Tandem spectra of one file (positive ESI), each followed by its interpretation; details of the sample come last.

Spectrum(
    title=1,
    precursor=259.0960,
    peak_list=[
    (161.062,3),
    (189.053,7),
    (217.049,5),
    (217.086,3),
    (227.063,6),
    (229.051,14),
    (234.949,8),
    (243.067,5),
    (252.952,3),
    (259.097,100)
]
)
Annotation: Ion formula probably C15H15O4+. Elutes at 33 s.

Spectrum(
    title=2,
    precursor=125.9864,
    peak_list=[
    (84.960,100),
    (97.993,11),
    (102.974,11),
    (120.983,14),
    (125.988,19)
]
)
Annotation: Reads as inorganic or metal-containing ion. (p = 0.80). Elutes at 83 s.

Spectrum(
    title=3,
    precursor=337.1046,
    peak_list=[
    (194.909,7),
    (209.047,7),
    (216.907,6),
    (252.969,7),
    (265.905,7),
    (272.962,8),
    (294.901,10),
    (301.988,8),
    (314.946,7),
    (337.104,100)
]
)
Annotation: Ion formula probably C16H21N2O2S2+. This scan alone may not settle the call. Elutes at 27 s.

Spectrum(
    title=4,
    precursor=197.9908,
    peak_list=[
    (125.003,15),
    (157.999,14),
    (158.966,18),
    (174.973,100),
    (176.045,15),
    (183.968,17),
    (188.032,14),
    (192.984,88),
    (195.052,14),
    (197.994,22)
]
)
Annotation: Reads as inorganic or metal-containing ion. This scan alone may not settle the call. (p = 0.76). Elutes at 71 s.

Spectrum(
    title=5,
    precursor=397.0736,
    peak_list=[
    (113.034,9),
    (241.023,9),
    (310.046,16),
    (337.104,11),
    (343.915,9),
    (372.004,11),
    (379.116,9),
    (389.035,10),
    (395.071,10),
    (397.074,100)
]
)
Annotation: Ion formula probably C15H18NaO11+. This scan alone may not settle the call. Elutes at 79 s.

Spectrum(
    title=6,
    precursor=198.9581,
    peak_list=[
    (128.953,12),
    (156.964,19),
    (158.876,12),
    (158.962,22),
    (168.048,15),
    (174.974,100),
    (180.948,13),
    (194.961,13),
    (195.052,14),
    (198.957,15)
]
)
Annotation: Reads as inorganic or metal-containing ion. This scan alone may not settle the call. (p = 0.73). Elutes at 64 s.

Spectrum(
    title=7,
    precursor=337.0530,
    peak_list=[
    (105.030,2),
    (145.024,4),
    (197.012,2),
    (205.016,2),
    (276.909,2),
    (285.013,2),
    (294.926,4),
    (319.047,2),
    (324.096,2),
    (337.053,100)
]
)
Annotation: Ion formula C13H14NaO9+; adduct and structure open. Another ion of the same compound would help confirm this. Elutes at 80 s.

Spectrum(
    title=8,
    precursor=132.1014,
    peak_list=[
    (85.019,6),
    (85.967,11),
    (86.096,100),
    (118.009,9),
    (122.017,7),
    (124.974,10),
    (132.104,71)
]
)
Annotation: Mass differences fit CH2O2 to 86.096. Formula candidates: C6H14NO2+, score 0.22. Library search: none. Elutes at 27 s.

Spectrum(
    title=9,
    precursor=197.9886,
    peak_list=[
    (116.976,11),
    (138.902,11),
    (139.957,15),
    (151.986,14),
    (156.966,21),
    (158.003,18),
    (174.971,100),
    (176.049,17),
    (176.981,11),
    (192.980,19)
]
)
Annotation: Reads as inorganic or metal-containing ion. This scan alone may not settle the call. (p = 0.76). Elutes at 65 s.

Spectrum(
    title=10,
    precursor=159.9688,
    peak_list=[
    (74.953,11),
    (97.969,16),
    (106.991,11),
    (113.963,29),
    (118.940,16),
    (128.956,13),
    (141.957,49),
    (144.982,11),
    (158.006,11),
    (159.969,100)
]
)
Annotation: Reads as inorganic or metal-containing ion. This scan alone may not settle the call. (p = 0.77). Elutes at 61 s.

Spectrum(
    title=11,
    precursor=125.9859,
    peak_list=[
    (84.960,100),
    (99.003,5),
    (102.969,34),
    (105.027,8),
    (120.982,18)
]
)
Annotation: Probably not a sample metabolite as such: calcium adduct ion, CaC3H4NO2+. (p = 0.89). Elutes at 52 s.

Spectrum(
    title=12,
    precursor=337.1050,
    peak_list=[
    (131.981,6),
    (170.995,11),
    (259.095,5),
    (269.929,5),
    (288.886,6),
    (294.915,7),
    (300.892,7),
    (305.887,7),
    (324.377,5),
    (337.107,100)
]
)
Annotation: Ion formula probably C18H18NaO5+. Another ion of the same compound would help confirm this. Elutes at 60 s.

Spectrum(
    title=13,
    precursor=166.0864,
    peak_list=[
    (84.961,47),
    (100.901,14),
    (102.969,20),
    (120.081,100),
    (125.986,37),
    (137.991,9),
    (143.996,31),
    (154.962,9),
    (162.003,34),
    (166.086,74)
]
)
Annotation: Likely Phenylalanine, NC(Cc1ccccc1)C(=O)O (C9H11NO2, [M+H]+). Much of the strong signal is not assigned to this ion. Elutes at 47 s.

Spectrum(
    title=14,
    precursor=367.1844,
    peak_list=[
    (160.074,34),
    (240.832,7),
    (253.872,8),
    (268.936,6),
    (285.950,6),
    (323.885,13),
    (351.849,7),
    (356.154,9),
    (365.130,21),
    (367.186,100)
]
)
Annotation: Ion formula probably C18H27N2O6+. This scan alone may not settle the call. Elutes at 47 s.

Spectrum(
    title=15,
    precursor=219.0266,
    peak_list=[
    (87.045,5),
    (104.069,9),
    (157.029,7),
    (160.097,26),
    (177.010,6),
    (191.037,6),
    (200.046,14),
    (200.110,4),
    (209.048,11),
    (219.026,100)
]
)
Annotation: Formula: undetermined. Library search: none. Elutes at 16 s.

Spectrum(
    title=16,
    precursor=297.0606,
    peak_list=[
    (97.029,10,"C5H5O2+"),
    (105.035,100,"C7H5O+"),
    (106.039,11),
    (129.020,11),
    (212.930,13),
    (245.237,12),
    (250.930,10),
    (276.916,10),
    (295.071,11),
    (295.188,10)
]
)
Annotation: Likely formula C13H12O8 ([M+H]+, ion C13H13O8+). This scan alone may not settle the call. (p = 0.72). Elutes at 78 s.
Structure candidates for C13H12O8 [M+H]+, most likely first: 2-(2-benzoyloxy-2-oxoethyl)-2-hydroxybutanedioic acid, O=C(O)CC(O)(CC(=O)OC(=O)c1ccccc1)C(=O)O (0.08) | 2-benzoyloxypropane-1,2,3-tricarboxylic acid, O=C(O)CC(CC(=O)O)(OC(=O)c1ccccc1)C(=O)O (0.05) | other (0.87)

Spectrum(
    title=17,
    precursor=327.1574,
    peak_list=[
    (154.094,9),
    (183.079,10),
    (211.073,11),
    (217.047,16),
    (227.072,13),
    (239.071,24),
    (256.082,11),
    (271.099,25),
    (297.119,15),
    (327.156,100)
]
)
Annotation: Ion formula probably C20H23O4+. This scan alone may not settle the call. Elutes at 40 s.

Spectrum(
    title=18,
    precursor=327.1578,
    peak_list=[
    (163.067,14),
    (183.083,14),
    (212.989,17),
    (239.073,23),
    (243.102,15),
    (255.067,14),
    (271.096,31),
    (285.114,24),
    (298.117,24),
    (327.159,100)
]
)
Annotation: Ion formula probably C20H23O4+. This scan alone may not settle the call. Elutes at 81 s.

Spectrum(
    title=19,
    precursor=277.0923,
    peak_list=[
    (85.029,30,"C4H5O2+"),
    (87.007,11,"C3H3O3+"),
    (99.048,12),
    (105.016,20),
    (109.029,24,"C6H5O2+"),
    (127.039,100,"C6H7O3+"),
    (231.048,26,"C9H11O7+ loss of C2H6O"),
    (234.957,30),
    (252.961,13),
    (257.969,18)
]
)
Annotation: Ion formula probably C11H17O8+. (p = 0.65). Elutes at 77 s.

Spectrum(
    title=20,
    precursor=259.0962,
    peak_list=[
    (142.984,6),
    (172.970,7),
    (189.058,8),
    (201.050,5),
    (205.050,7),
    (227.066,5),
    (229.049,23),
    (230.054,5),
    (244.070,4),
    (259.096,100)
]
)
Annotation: Ion formula C15H15O4+; adduct and structure open. Elutes at 65 s.

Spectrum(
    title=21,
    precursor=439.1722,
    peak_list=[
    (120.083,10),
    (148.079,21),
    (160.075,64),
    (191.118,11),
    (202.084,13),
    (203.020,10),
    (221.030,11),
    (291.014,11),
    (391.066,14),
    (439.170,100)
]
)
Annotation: Ion formula C20H27N2O9+; adduct and structure open. This scan alone may not settle the call. Elutes at 84 s.

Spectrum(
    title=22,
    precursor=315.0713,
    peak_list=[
    (105.034,100,"C7H5O+"),
    (106.037,7),
    (123.044,11,"C7H7O2+"),
    (129.017,7,"C5H5O4+"),
    (147.027,9,"C5H7O5+"),
    (149.059,32,"C9H9O2+"),
    (195.068,8),
    (251.051,4),
    (295.918,5),
    (297.060,15,"C13H13O8+ loss of H2O")
]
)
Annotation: Tentatively 2-benzoyloxy-3,4,5-trihydroxyhexanedioic acid, O=C(OC(C(=O)O)C(O)C(O)C(O)C(=O)O)c1ccccc1 (C13H14O9, [M+H]+). (p = 0.61). Elutes at 78 s.
Structure candidates for C13H14O9 [M+H]+, most likely first: 2-benzoyloxy-3,4,5-trihydroxyhexanedioic acid, O=C(OC(C(=O)O)C(O)C(O)C(O)C(=O)O)c1ccccc1 (0.61) | other (0.39)

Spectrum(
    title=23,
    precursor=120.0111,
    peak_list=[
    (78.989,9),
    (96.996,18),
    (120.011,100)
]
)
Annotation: Ion formula probably C3H6NO2S+. This scan alone may not settle the call. Elutes at 49 s.

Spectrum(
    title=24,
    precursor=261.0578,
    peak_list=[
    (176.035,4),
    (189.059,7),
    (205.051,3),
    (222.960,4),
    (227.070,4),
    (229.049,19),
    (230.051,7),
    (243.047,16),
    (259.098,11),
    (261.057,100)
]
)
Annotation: Ion formula probably C8H14NaO8+. Another ion of the same compound would help confirm this. Elutes at 20 s.

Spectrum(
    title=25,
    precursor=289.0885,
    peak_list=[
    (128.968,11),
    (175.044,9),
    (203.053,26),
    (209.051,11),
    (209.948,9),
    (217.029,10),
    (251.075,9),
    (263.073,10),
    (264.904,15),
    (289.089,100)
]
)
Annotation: Ion formula C10H18NaO8+; adduct and structure open. This scan alone may not settle the call. Elutes at 31 s.

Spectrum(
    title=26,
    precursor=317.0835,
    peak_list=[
    (105.034,47,"C7H5O+"),
    (106.036,6),
    (122.026,7),
    (149.061,26,"C9H9O2+"),
    (150.064,4),
    (153.055,6,"C8H9O3+"),
    (154.049,4),
    (195.067,14),
    (273.095,8,"C10H18NaO7+ loss of CO2"),
    (317.084,100,"precursor")
]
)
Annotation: Ion formula probably C11H18NaO9+. Another ion of the same compound would help confirm this. (p = 0.80). Elutes at 77 s.

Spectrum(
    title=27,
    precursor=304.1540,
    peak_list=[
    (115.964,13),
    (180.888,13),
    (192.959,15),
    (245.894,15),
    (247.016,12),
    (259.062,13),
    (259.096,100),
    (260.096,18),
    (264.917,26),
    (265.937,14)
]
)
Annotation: Ion formula probably C17H22NO4+. This scan alone may not settle the call. Much of the strong signal is not assigned to this ion. Elutes at 51 s.

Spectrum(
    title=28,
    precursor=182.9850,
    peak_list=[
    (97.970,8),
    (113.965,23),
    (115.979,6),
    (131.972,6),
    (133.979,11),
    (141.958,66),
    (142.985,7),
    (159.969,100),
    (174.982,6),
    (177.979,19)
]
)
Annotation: Reads as inorganic or metal-containing ion. (p = 0.80). Elutes at 61 s.

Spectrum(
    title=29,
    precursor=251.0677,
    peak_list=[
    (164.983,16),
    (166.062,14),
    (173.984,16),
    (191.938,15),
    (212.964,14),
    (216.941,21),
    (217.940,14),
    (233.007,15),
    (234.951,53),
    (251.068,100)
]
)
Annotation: Ion formula probably C14H12NaO3+. Another ion of the same compound would help confirm this. Much of the strong signal is not assigned to this ion. Elutes at 67 s.

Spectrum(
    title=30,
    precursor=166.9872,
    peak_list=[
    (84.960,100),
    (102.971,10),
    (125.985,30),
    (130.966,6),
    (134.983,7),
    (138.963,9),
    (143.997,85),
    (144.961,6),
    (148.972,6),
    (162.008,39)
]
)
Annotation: Reads as inorganic or metal-containing ion. (p = 0.80). Elutes at 65 s.

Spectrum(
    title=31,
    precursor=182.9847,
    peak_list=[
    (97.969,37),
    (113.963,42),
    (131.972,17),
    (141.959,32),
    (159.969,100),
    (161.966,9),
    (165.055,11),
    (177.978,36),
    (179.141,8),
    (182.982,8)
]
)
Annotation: Reads as inorganic or metal-containing ion. (p = 0.80). Elutes at 28 s.

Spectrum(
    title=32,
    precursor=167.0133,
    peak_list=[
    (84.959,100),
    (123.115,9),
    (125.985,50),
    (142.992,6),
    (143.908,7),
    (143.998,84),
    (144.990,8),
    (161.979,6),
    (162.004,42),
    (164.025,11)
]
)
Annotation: Probably not a sample metabolite as such: calcium adduct ion, CaC5H7N2O2+. This scan alone may not settle the call. (p = 0.83). Elutes at 63 s.

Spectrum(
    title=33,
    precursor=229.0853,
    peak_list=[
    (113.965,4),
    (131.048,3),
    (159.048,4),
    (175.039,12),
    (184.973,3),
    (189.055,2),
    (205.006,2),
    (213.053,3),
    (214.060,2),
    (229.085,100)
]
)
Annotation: Ion formula C14H13O3+; adduct and structure open. Elutes at 22 s.

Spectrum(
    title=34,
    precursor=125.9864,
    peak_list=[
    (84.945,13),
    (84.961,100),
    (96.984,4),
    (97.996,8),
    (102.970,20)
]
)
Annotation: Reads as inorganic or metal-containing ion. (p = 0.80). Elutes at 24 s.

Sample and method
Source: Citrus sinensis
Mass spectrometer: maXis 4G
Study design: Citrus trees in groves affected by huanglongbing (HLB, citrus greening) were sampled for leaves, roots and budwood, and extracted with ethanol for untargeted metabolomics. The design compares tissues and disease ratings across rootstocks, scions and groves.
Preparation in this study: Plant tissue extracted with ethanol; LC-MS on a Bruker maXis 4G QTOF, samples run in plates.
Genotype: rootstock: Swingle
Material: Leaf
Hlb disease rating: 3
Strain: Hamlin
Health: Sick
Title: UCR citrus Valencia Citron 2D leaf mapping
Tags: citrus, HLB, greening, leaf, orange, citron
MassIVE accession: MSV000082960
